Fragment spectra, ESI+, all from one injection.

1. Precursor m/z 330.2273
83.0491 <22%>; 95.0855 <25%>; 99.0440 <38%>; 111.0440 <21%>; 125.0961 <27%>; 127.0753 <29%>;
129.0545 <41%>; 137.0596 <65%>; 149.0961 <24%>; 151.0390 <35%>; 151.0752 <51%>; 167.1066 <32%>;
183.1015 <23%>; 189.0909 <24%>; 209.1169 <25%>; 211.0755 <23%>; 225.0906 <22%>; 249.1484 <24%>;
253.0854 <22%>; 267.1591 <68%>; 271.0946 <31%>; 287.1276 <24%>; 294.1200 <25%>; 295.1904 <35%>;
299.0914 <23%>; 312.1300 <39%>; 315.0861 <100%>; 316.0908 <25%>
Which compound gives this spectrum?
Ion C17H32NO5+, likely [M+NH4]+ of C17H28O5; structure open. tR 3.6 min.
Ranked candidates for C17H28O5 [M+NH4]+: Arteether, CCOC1OC2OC3(C)CCC4C(C)CCC(C1C)C24OO3 (6%); ethyl 4-oxo-6-(oxolan-2-yl)-3-(oxolan-2-ylmethyl)hexanoate, CCOC(=O)CC(CC1CCCO1)C(=O)CCC1CCCO1 (5%); CCOC(=O)C=C(C)CCC(=O)C1(C)CCC(C(C)(C)O)O1 (3%); other (86%)
Peaks: 83.0491 C5H7O+; 95.0855 C7H11+; 99.0440 C5H7O2+; 111.0440 C6H7O2+; 125.0961 C8H13O+; 127.0753 C7H11O2+; 129.0545 C6H9O3+; 137.0596 C8H9O2+; 149.0961 C10H13O+; 151.0390 C8H7O3+; 151.0752 C9H11O2+; 167.1066 C10H15O2+; 183.1015 C10H15O3+; 249.1484 C15H21O3+ loss of C2H11NO2; 267.1591 C15H23O4+ loss of C2H9NO; 295.1904 C17H27O4+ loss of H2O + NH3

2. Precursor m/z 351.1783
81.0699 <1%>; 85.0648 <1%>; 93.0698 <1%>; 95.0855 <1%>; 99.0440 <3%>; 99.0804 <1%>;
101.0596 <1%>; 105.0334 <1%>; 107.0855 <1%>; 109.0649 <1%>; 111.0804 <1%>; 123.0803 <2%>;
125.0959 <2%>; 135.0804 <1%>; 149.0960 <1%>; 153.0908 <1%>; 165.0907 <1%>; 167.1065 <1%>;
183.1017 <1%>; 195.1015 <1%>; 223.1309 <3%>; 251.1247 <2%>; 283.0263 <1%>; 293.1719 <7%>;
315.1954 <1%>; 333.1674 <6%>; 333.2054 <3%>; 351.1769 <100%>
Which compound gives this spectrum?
Ion C17H28NaO6+, likely [M+Na]+ of C17H28O6; structure open. This scan alone may not settle the call. tR 3.6 min.
Peaks: 81.0699 C6H9+; 85.0648 C5H9O+; 93.0698 C7H9+; 95.0855 C7H11+; 99.0440 C5H7O2+; 99.0804 C6H11O+; 101.0596 C5H9O2+; 105.0334 C7H5O+; 107.0855 C8H11+; 109.0649 C7H9O+; 111.0804 C7H11O+; 123.0803 C8H11O+; 125.0959 C8H13O+; 135.0804 C9H11O+; 149.0960 C10H13O+; 153.0908 C9H13O2+; 165.0907 C10H13O2+; 167.1065 C10H15O2+; 183.1017 C10H15O3+; 195.1015 C11H15O3+; 223.1309 C11H20NaO3+; 251.1247 C12H20NaO4+; 293.1719 C15H26NaO4+ loss of C2H2O2; 333.1674 C17H26NaO5+ loss of H2O; 351.1769 C17H28NaO6+ precursor

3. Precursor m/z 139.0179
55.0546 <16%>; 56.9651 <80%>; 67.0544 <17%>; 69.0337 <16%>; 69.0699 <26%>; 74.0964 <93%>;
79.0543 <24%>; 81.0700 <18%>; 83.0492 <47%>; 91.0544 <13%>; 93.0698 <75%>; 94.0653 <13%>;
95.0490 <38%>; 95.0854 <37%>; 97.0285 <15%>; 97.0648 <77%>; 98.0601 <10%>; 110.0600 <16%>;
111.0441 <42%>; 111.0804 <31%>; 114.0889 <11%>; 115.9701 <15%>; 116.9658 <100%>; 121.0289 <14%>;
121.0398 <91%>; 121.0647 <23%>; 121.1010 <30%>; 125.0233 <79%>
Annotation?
Low-mass fragments fit 55.0546 C4H7+. tR 3.7 min.

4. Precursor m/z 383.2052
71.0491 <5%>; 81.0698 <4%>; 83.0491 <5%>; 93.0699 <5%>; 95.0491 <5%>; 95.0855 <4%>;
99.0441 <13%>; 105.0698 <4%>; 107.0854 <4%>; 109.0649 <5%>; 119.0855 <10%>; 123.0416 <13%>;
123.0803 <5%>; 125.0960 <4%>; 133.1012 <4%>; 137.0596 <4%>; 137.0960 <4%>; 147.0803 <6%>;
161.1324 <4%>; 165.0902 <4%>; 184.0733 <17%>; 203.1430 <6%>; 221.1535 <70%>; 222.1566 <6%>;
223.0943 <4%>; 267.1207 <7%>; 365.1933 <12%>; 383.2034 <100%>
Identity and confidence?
Precursor loses C6H10O5 to 221.1535. Ranked ion formulas (unconfirmed): C20H31O7+, score 0.57; C18H32NaO7+, score 0.09. Under C20H31O7+: main product ions: 221.1535 C14H21O2+, 203.1430 C14H19O+, 165.0902 C10H13O2+, 161.1324 C12H17+, 147.0803 C10H11O+, 137.0960 C9H13O+, 137.0596 C8H9O2+, 133.1012 C10H13+, 125.0960 C8H13O+, 123.0803 C8H11O+, 119.0855 C9H11+, 109.0649 C7H9O+, 107.0854 C8H11+, 105.0698 C8H9+, 99.0441 C5H7O2+, 95.0855 C7H11+, 95.0491 C6H7O+, 93.0699 C7H9+, 83.0491 C5H7O+, 81.0698 C6H9+, 71.0491 C4H7O+. tR 3.8 min.

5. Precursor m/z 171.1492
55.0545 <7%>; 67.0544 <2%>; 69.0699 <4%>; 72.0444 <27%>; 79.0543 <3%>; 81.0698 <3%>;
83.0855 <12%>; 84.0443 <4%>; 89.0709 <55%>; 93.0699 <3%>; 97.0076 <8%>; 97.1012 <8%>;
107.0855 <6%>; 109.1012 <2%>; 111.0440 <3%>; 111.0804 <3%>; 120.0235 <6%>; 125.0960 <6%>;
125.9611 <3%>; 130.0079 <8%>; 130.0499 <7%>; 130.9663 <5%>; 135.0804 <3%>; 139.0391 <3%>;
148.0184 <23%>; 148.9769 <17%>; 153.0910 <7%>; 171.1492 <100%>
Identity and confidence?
Tentatively 3-Cyclohexyl-1,1-dimethylurea, CN(C)C(=O)NC1CCCCC1 or a related isomer (C9H18N2O, [M+H]+). tR 3.8 min.
Ranked candidates for C9H18N2O [M+H]+: 3-Cyclohexyl-1,1-dimethylurea, CN(C)C(=O)NC1CCCCC1 (48%); other (52%)
Peaks: 55.0545 C4H7+; 67.0544 C5H7+; 69.0699 C5H9+; 72.0444 C3H6NO+ loss of C6H13N; 79.0543 C6H7+ loss of C3H12N2O; 81.0698 C6H9+ loss of C3H10N2O; 83.0855 C6H11+ loss of C3H8N2O; 84.0443 C4H6NO+ loss of C5H13N; 89.0709 C3H9N2O+ loss of C6H10; 93.0699 C7H9+ loss of C2H10N2O; 97.1012 C7H13+ loss of C2H6N2O; 107.0855 C8H11+ loss of CH8N2O; 109.1012 C8H13+ loss of CH6N2O; 111.0804 C7H11O+ loss of C2H8N2; 125.0960 C8H13O+ loss of CH6N2; 171.1492 C9H19N2O+ precursor

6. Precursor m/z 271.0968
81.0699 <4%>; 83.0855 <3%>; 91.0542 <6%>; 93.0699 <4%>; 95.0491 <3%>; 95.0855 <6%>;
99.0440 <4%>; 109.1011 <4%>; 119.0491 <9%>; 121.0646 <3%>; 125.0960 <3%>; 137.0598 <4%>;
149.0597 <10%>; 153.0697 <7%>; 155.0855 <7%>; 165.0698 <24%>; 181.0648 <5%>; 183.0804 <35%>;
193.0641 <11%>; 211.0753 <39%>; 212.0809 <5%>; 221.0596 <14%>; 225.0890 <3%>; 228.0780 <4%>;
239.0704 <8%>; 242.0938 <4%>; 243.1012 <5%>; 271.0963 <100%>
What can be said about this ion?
Tentatively COc1cc(C=Cc2ccc(O)c(C=O)c2)ccc1O or a related isomer (C16H14O4, [M+H]+). tR 3.9 min.
Ranked candidates for C16H14O4 [M+H]+: COc1cc(C=Cc2ccc(O)c(C=O)c2)ccc1O (12%); COc1cc(C=Cc2ccc(O)cc2)cc(C=O)c1O (in silico) (5%); other (83%)
Peaks: 81.0699 C6H9+; 91.0542 C7H7+; 93.0699 C7H9+; 95.0491 C6H7O+; 99.0440 C5H7O2+; 119.0491 C8H7O+; 121.0646 C8H9O+; 137.0598 C8H9O2+; 149.0597 C9H9O2+; 153.0697 C12H9+; 155.0855 C12H11+; 165.0698 C13H9+; 181.0648 C13H9O+ loss of C3H6O3; 183.0804 C13H11O+ loss of C3H4O3; 193.0641 C14H9O+ loss of C2H6O3; 211.0753 C14H11O2+ loss of C2H4O2; 221.0596 C15H9O2+ loss of CH6O2; 239.0704 C15H11O3+ loss of CH4O; 242.0938 C15H14O3+•; 243.1012 C15H15O3+ loss of CO; 271.0963 C16H15O4+ precursor

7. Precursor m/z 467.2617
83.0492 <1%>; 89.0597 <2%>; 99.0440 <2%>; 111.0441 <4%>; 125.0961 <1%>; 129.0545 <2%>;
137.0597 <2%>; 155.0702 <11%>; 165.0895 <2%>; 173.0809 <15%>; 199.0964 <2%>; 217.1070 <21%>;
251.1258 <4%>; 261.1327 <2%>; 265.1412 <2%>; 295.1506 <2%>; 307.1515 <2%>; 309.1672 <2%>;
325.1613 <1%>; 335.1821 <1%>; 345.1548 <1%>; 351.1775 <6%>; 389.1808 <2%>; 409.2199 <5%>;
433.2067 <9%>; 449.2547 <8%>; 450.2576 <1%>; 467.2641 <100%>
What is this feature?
Tentative composition C23H40NaO8+. tR 3.9 min.
Peaks: 83.0492 C5H7O+; 89.0597 C4H9O2+; 99.0440 C5H7O2+; 111.0441 C6H7O2+; 125.0961 C8H13O+; 129.0545 C6H9O3+; 137.0597 C8H9O2+; 155.0702 C8H11O3+; 165.0895 C8H14NaO2+; 173.0809 C8H13O4+; 199.0964 C10H15O4+; 217.1070 C10H17O5+; 251.1258 C12H20NaO4+; 261.1327 C12H21O6+; 265.1412 C13H22NaO4+; 295.1506 C14H24NaO5+; 307.1515 C15H24NaO5+; 309.1672 C15H26NaO5+; 325.1613 C15H26NaO6+; 335.1821 C17H28NaO5+; 345.1548 C16H25O8+; 351.1775 C17H28NaO6+; 409.2199 C20H34NaO7+ loss of C3H6O; 467.2641 C23H40NaO8+ precursor

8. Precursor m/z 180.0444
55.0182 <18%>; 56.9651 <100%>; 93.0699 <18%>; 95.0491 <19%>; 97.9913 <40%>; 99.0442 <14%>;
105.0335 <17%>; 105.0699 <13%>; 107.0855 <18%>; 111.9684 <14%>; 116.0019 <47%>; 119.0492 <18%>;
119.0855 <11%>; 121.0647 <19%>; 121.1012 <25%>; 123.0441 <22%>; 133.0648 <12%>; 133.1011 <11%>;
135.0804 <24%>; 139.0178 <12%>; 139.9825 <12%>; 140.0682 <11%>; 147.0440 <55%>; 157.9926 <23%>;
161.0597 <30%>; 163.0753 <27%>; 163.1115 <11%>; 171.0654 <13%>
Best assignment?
Low-mass fragments fit 105.0699 C8H9+, 55.0182 C3H3O+. tR 3.9 min.

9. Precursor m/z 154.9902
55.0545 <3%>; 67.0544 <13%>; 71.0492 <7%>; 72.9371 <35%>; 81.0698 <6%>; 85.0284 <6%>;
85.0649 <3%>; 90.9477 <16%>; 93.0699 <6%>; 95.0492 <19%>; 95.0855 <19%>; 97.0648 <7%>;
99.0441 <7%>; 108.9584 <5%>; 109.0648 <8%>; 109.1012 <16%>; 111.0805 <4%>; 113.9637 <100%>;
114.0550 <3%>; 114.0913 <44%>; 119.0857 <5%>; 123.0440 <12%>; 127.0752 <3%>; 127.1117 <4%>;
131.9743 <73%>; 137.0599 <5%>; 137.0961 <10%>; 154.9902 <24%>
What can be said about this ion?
Likely iron adduct ion: FeC4H7N2O+. tR 3.9 min.

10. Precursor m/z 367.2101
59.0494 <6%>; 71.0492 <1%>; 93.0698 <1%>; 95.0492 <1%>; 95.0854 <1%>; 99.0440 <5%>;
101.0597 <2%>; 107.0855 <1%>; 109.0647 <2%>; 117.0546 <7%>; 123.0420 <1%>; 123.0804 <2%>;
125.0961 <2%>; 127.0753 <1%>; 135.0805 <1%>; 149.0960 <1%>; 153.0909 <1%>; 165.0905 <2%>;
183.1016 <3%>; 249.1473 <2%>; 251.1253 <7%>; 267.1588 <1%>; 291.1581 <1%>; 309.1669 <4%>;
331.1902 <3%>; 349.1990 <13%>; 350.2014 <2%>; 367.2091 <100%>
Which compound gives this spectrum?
Tentative composition C18H32NaO6+. tR 3.9 min.
Peaks: 59.0494 C3H7O+; 71.0492 C4H7O+; 93.0698 C7H9+; 95.0492 C6H7O+; 95.0854 C7H11+; 99.0440 C5H7O2+; 101.0597 C5H9O2+; 107.0855 C8H11+; 109.0647 C7H9O+; 117.0546 C5H9O3+; 123.0420 C5H8NaO2+; 123.0804 C8H11O+; 125.0961 C8H13O+; 127.0753 C7H11O2+; 135.0805 C9H11O+; 149.0960 C10H13O+; 153.0909 C9H13O2+; 165.0905 C10H13O2+; 183.1016 C10H15O3+; 251.1253 C12H20NaO4+; 267.1588 C15H23O4+; 309.1669 C15H26NaO5+ loss of C3H6O; 349.1990 C18H30NaO5+ loss of H2O; 367.2091 C18H32NaO6+ precursor

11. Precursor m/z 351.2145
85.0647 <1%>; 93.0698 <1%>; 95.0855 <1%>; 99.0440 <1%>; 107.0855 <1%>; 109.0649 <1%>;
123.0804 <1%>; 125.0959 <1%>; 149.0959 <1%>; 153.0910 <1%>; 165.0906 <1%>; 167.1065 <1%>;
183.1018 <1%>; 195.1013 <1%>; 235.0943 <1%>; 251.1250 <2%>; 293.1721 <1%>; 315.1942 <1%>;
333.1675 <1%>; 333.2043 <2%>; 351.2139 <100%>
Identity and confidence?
Ion C18H32NaO5+, likely [M+Na]+ of C18H32O5; structure open. This scan alone may not settle the call. tR 3.9 min.
Peaks: 85.0647 C5H9O+; 93.0698 C7H9+; 95.0855 C7H11+; 99.0440 C5H7O2+; 107.0855 C8H11+; 109.0649 C7H9O+; 123.0804 C8H11O+; 125.0959 C8H13O+; 149.0959 C10H13O+; 153.0910 C9H13O2+; 165.0906 C10H13O2+; 167.1065 C10H15O2+; 183.1018 C10H15O3+; 195.1013 C11H15O3+; 235.0943 C11H16NaO4+; 251.1250 C12H20NaO4+; 293.1721 C15H26NaO4+ loss of C3H6O; 333.2043 C18H30NaO4+ loss of H2O; 351.2139 C18H32NaO5+ precursor

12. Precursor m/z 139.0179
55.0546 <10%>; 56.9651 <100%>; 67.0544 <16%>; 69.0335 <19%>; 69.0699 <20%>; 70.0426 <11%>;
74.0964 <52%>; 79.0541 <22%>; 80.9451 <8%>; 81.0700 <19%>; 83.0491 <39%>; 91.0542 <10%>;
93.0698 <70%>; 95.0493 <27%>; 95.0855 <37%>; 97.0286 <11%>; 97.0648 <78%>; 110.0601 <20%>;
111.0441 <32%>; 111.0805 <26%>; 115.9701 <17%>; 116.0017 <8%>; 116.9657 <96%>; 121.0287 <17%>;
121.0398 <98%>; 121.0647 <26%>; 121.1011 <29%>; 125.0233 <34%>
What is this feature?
Low-mass fragments fit 55.0546 C4H7+. tR 3.9 min.

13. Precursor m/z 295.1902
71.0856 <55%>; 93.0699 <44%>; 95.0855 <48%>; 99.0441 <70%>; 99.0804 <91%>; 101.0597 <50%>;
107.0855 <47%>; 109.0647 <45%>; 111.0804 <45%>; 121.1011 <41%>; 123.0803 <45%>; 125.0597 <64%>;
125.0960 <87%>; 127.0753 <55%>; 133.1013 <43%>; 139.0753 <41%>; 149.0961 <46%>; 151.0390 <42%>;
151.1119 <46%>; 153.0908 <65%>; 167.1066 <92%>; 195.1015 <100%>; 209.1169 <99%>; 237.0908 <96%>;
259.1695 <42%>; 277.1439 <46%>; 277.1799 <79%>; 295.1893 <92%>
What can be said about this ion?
Ion C17H27O4+, likely [M+H]+ of C17H26O4; structure open. tR 4.0 min.
Peaks: 71.0856 C5H11+; 93.0699 C7H9+; 95.0855 C7H11+; 99.0441 C5H7O2+; 99.0804 C6H11O+; 101.0597 C5H9O2+; 107.0855 C8H11+; 109.0647 C7H9O+; 111.0804 C7H11O+; 121.1011 C9H13+; 123.0803 C8H11O+; 125.0597 C7H9O2+; 125.0960 C8H13O+; 127.0753 C7H11O2+; 133.1013 C10H13+; 139.0753 C8H11O2+; 149.0961 C10H13O+; 151.0390 C8H7O3+; 151.1119 C10H15O+; 153.0908 C9H13O2+; 167.1066 C10H15O2+; 195.1015 C11H15O3+; 209.1169 C12H17O3+ loss of C5H10O; 259.1695 C17H23O2+ loss of 2 H2O; 277.1799 C17H25O3+ loss of H2O; 295.1893 C17H27O4+ precursor

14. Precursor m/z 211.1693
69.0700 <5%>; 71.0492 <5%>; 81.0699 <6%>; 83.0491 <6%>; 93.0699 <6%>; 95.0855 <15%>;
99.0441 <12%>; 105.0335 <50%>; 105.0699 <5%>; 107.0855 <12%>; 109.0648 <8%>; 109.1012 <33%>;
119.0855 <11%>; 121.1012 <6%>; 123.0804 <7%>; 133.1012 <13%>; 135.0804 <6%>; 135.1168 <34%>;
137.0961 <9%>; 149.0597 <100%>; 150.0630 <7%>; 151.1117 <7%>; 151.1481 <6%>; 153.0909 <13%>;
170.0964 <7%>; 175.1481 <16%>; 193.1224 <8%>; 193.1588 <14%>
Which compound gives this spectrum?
Ion C13H23O2+, likely [M+H]+ of C13H22O2; structure open. tR 4.0 min.

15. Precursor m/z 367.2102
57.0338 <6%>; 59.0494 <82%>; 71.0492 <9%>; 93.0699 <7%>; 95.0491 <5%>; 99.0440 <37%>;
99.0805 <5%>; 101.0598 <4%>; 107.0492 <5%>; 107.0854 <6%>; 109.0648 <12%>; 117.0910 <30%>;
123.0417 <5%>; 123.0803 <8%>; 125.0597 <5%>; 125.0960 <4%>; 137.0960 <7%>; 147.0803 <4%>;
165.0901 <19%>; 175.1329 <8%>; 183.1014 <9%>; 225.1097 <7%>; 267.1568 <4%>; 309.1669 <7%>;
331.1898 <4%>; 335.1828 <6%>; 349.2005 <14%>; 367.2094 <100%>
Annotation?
Tentative composition C18H32NaO6+. This scan alone may not settle the call. tR 4.1 min.
Peaks: 57.0338 C3H5O+; 59.0494 C3H7O+; 71.0492 C4H7O+; 93.0699 C7H9+; 95.0491 C6H7O+; 99.0440 C5H7O2+; 99.0805 C6H11O+; 101.0598 C5H9O2+; 107.0492 C7H7O+; 107.0854 C8H11+; 109.0648 C7H9O+; 117.0910 C6H13O2+; 123.0417 C5H8NaO2+; 123.0803 C8H11O+; 125.0597 C7H9O2+; 125.0960 C8H13O+; 137.0960 C9H13O+; 147.0803 C10H11O+; 165.0901 C10H13O2+; 175.1329 C9H19O3+; 183.1014 C10H15O3+; 225.1097 C10H18NaO4+; 267.1568 C13H24NaO4+; 309.1669 C15H26NaO5+ loss of C3H6O; 335.1828 C17H28NaO5+ loss of CH4O; 367.2094 C18H32NaO6+ precursor

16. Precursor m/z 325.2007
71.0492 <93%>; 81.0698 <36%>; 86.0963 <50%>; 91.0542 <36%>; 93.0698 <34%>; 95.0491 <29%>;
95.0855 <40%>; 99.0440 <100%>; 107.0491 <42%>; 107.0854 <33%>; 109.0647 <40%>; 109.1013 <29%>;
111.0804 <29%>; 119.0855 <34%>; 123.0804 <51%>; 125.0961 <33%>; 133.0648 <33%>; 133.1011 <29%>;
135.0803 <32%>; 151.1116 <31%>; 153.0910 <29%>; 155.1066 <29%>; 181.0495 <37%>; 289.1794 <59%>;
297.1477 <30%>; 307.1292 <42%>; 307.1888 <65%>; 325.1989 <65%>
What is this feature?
Precursor loses 2 H2O to 289.1794. Low-mass fragments fit 155.1066 C9H15O2+, 153.0910 C9H13O2+, 151.1116 C10H15O+, 135.0803 C9H11O+, 133.1011 C10H13+, 125.0961 C8H13O+, 123.0804 C8H11O+, 119.0855 C9H11+, 111.0804 C7H11O+, 109.1013 C8H13+, 109.0647 C7H9O+, 107.0854 C8H11+, 107.0491 C7H7O+, 99.0440 C5H7O2+, 95.0855 C7H11+, 95.0491 C6H7O+, 93.0698 C7H9+, 91.0542 C7H7+, 86.0963 C5H12N+, 81.0698 C6H9+, 71.0492 C4H7O+. Commonly read as 91.0542 (benzyl or tropylium), 86.0963 (leucine or isoleucine immonium), though other structures fit. tR 4.2 min.

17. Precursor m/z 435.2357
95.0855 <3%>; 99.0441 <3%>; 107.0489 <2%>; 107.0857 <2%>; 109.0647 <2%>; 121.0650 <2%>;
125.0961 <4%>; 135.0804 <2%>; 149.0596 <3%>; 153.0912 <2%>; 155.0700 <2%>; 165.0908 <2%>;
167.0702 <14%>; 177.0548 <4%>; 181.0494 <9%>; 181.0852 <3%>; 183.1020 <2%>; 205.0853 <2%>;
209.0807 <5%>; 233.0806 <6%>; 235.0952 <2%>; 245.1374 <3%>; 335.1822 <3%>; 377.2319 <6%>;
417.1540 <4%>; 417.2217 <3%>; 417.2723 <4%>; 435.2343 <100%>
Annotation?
Tentative composition C22H36NaO7+. tR 4.2 min.
Peaks: 95.0855 C7H11+; 99.0441 C5H7O2+; 107.0489 C7H7O+; 107.0857 C8H11+; 109.0647 C7H9O+; 121.0650 C8H9O+; 125.0961 C8H13O+; 135.0804 C9H11O+; 149.0596 C9H9O2+; 153.0912 C9H13O2+; 155.0700 C8H11O3+; 165.0908 C10H13O2+; 167.0702 C9H11O3+; 177.0548 C10H9O3+; 181.0494 C9H9O4+; 181.0852 C10H13O3+; 183.1020 C10H15O3+; 205.0853 C12H13O3+; 209.0807 C11H13O4+; 233.0806 C13H13O4+; 245.1374 C12H21O5+; 335.1822 C17H28NaO5+; 377.2319 C22H33O5+ loss of H3NaO2; 435.2343 C22H36NaO7+ precursor

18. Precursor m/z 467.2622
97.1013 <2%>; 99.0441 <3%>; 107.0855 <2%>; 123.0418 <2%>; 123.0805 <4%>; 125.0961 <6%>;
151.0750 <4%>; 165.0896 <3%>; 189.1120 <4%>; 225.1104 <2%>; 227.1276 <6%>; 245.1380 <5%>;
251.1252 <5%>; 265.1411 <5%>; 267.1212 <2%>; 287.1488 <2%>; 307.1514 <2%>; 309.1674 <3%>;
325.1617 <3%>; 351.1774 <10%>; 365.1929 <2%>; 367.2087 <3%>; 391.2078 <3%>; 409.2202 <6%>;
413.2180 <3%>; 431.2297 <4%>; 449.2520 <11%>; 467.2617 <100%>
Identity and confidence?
Tentative composition C23H40NaO8+. This scan alone may not settle the call. tR 4.2 min.
Peaks: 97.1013 C7H13+; 99.0441 C5H7O2+; 107.0855 C8H11+; 123.0418 C5H8NaO2+; 123.0805 C8H11O+; 125.0961 C8H13O+; 151.0750 C9H11O2+; 189.1120 C9H17O4+; 225.1104 C10H18NaO4+; 227.1276 C12H19O4+; 245.1380 C12H21O5+; 251.1252 C12H20NaO4+; 265.1411 C13H22NaO4+; 267.1212 C12H20NaO5+; 287.1488 C14H23O6+; 307.1514 C15H24NaO5+; 309.1674 C15H26NaO5+; 325.1617 C15H26NaO6+; 351.1774 C17H28NaO6+; 365.1929 C18H30NaO6+; 367.2087 C18H32NaO6+; 391.2078 C20H32NaO6+ loss of C3H8O2; 409.2202 C20H34NaO7+ loss of C3H6O; 449.2520 C23H38NaO7+ loss of H2O; 467.2617 C23H40NaO8+ precursor

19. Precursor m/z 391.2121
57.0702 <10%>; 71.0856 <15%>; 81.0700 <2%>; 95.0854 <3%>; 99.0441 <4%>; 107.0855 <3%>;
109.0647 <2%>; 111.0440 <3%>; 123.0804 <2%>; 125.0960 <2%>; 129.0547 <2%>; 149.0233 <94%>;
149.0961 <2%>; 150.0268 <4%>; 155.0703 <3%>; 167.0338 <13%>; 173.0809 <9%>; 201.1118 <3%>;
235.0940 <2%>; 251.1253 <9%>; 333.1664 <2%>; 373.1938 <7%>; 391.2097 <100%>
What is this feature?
Tentative composition C22H31O6+. This scan alone may not settle the call. tR 4.2 min.
Peaks: 57.0702 C4H9+; 71.0856 C5H11+; 149.0233 C8H5O3+; 167.0338 C8H7O4+; 173.0809 C8H13O4+; 391.2097 C22H31O6+ precursor

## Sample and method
Source given for the study: built environment
Instrument: Q Exactive
Study design: Surfaces in office, research and teaching buildings were swabbed to profile the chemical makeup of the built environment. The design compares building types and surface materials, with blanks, pooled QC and standards as controls.
Preparation in this study: Cotton swabs moistened with 50% ethanol; extracted in ethanol-water (1:1); C18 reverse phase LC, positive ESI, Q Exactive Plus; sulfadimethoxine internal standard.
Surface location: couch_Rarmrest
Extract: 50% ethanol
Method: C18 positive ESI Q Exactive Plus
Setting: office building
Material: wood surface swab
Title: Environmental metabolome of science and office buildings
